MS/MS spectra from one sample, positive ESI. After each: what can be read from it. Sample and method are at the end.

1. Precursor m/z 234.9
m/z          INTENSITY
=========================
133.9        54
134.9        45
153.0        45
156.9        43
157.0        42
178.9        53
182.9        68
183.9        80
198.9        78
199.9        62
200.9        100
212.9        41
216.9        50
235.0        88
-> Likely inorganic or metal-containing ion. RT 120 s.

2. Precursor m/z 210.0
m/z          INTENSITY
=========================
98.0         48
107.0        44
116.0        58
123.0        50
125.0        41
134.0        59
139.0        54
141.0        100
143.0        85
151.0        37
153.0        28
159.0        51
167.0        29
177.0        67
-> Likely inorganic or metal-containing ion. RT 144 s.

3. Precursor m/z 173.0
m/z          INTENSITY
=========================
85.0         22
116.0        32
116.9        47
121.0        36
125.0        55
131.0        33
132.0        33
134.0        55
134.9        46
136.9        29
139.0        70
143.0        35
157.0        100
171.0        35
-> Likely inorganic or metal-containing ion. RT 111 s.

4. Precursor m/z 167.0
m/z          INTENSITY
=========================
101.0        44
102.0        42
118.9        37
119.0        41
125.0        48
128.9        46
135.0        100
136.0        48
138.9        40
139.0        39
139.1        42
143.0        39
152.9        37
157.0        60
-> Likely inorganic or metal-containing ion. RT 113 s.

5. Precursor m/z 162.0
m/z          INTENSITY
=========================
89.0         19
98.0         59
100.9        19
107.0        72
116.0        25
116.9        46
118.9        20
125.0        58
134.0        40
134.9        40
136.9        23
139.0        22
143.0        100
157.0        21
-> Likely inorganic or metal-containing ion. RT 139 s.

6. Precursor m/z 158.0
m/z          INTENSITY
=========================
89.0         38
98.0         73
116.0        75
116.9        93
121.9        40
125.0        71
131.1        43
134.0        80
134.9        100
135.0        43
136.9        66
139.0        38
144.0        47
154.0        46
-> Likely inorganic or metal-containing ion. RT 125 s.

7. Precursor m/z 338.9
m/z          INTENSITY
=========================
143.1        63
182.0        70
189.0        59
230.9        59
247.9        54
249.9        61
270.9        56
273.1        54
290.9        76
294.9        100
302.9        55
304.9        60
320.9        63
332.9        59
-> Likely inorganic or metal-containing ion. RT 137 s.

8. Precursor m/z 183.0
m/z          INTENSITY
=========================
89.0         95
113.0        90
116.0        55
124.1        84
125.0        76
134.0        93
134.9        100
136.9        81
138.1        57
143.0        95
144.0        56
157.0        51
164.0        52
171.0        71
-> Likely inorganic or metal-containing ion. RT 121 s.

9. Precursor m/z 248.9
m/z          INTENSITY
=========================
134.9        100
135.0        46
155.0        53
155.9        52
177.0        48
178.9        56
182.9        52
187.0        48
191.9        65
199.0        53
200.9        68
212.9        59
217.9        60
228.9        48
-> Likely inorganic or metal-containing ion. RT 119 s.

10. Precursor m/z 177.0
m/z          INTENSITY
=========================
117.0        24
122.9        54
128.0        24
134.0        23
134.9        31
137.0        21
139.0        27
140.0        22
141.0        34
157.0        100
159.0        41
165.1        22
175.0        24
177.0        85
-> Likely inorganic or metal-containing ion. RT 115 s.

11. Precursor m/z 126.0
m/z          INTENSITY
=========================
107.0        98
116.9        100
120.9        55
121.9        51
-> Likely inorganic or metal-containing ion. RT 128 s.

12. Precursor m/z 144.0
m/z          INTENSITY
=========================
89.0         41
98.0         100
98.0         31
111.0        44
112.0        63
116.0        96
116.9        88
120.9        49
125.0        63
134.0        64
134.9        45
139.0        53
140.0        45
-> Likely inorganic or metal-containing ion. RT 130 s.

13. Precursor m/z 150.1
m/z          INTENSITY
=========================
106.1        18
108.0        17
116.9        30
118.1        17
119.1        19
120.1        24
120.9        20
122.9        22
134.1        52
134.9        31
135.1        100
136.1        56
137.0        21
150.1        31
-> Ion formula probably C10H16N+. RT 148 s.

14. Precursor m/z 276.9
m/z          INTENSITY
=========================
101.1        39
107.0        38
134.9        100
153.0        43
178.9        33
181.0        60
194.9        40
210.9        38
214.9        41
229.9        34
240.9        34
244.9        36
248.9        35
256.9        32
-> Likely inorganic or metal-containing ion. RT 127 s.

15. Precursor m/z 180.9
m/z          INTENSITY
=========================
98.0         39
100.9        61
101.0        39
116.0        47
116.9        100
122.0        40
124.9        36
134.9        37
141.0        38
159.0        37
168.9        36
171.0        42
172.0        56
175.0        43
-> Likely inorganic or metal-containing ion. RT 137 s.

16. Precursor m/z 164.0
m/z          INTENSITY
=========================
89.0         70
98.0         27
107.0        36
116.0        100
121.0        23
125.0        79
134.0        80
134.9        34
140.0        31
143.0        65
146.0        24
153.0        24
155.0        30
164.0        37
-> Likely inorganic or metal-containing ion. RT 148 s.

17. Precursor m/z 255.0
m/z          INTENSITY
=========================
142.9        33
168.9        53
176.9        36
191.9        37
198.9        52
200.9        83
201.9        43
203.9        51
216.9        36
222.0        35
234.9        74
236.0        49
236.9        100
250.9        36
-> Likely inorganic or metal-containing ion. RT 115 s.

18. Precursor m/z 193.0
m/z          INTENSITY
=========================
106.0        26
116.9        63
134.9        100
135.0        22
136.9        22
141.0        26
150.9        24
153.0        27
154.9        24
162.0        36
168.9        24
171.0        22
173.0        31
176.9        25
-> Likely inorganic or metal-containing ion. RT 129 s.

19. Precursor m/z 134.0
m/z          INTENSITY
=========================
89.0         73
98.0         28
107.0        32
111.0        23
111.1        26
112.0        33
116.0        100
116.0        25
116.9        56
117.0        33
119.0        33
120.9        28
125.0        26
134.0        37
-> Likely inorganic or metal-containing ion. RT 128 s.

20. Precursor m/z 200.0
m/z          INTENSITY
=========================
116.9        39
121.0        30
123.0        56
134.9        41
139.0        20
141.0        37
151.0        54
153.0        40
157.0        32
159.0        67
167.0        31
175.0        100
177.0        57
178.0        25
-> Likely inorganic or metal-containing ion. RT 112 s.

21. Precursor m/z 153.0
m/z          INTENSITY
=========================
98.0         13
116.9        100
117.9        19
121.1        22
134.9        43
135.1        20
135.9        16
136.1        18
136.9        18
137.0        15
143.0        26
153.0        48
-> Likely inorganic or metal-containing ion. RT 111 s.

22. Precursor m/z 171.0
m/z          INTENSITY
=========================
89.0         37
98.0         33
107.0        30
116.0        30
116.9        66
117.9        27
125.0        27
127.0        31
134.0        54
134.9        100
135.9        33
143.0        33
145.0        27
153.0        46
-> Likely inorganic or metal-containing ion. RT 126 s.

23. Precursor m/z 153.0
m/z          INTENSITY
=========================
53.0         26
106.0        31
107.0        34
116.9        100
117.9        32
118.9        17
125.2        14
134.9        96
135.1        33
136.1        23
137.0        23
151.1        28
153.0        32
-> Likely inorganic or metal-containing ion. RT 145 s.

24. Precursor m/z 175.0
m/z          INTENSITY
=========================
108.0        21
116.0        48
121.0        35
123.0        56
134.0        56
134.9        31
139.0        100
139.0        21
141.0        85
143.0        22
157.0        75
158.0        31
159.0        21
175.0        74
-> Likely inorganic or metal-containing ion. RT 127 s.

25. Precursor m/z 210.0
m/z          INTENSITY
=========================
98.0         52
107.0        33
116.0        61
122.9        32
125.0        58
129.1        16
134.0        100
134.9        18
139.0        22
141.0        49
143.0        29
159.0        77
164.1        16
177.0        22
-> Likely inorganic or metal-containing ion. RT 112 s.

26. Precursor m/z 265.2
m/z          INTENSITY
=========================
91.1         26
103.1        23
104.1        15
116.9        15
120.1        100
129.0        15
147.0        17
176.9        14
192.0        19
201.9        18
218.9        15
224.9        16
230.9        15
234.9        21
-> Ion formula probably C14H21N2O3+. This scan alone may not settle the call. RT 147 s.

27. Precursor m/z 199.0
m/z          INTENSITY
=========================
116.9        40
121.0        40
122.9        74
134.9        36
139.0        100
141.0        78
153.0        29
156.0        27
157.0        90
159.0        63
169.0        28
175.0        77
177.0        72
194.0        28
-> Likely inorganic or metal-containing ion. RT 131 s.

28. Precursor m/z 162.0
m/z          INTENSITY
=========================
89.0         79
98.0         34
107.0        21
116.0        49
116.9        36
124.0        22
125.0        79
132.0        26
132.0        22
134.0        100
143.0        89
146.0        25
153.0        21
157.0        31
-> Likely inorganic or metal-containing ion. RT 112 s.

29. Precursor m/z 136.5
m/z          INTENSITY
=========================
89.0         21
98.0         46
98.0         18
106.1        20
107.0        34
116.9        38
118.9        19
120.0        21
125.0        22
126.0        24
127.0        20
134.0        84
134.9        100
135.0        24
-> Likely inorganic or metal-containing ion. This scan alone may not settle the call. RT 141 s.

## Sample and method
Source: Homo sapiens
Acquired on: maXis
Preparation in this study: Sputum extracted sequentially with ethyl acetate then methanol, dried and redissolved in methanol. Bruker maXis qTOF, water/acetonitrile gradient with 0.1% formic acid, 840 s run, positive ion data-dependent MS/MS.
This injection: method: Bruker maXis qTOF, positive mode, LC-MS/MS; material: sputum; clinical group: cystic fibrosis; extract: ethyl acetate then methanol
Dataset: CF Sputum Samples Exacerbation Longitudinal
